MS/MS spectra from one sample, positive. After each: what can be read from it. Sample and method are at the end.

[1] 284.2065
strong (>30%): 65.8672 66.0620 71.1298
Best ion formula, uncertain: C12H30NO6+. This scan alone may not settle the call. Much of the strong signal is not assigned to this ion. Eluted at 79 s. CE 50.

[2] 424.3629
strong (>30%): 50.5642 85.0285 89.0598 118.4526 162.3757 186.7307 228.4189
Best ion formula, uncertain: C22H50NO6+. This scan alone may not settle the call. Much of the strong signal is not assigned to this ion. Eluted at 79 s. CE 50.

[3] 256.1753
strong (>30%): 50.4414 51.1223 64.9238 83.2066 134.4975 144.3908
Composition C10H26NO6+; not identified further. Another ion of the same compound would help confirm this. Much of the strong signal is not assigned to this ion. The spectrum may be mixed. Eluted at 79 s. CE 50.

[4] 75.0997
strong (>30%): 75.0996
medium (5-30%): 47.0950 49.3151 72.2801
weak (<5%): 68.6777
Composition C4H12N+; not identified further. The selected precursor is its M+1 isotope peak. Eluted at 80 s. CE 50.

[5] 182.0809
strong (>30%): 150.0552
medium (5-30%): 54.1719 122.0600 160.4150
C9H12NO3+; most likely C9H11NO3 as [M+H]+. No structure assigned. Eluted at 79 s. CE 50.
Fragment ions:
  m/z 122.0600 C7H8NO+
  m/z 150.0552 C8H8NO2+

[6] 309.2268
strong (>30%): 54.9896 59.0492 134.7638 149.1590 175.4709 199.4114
Best ion formula, uncertain: C15H33O6+. Much of the strong signal is not assigned to this ion. Eluted at 79 s. CE 50.

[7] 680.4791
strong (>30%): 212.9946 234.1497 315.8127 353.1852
Best ion formula, uncertain: C42H67NO4P+. Another ion of the same compound would help confirm this. Eluted at 79 s. CE 50.

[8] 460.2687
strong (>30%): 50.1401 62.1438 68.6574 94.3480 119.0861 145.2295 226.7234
Composition C26H38NO6+; not identified further. This scan alone may not settle the call. Much of the strong signal is not assigned to this ion. Eluted at 80 s. CE 50.

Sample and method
Organism or sample type: Homo sapiens (uninfected)
Acquired on: Thermo Orbitrap Exploris 240
Health: uninfected
Material: red blood cells
Dose: 41 µM
Time: 12 h
Sample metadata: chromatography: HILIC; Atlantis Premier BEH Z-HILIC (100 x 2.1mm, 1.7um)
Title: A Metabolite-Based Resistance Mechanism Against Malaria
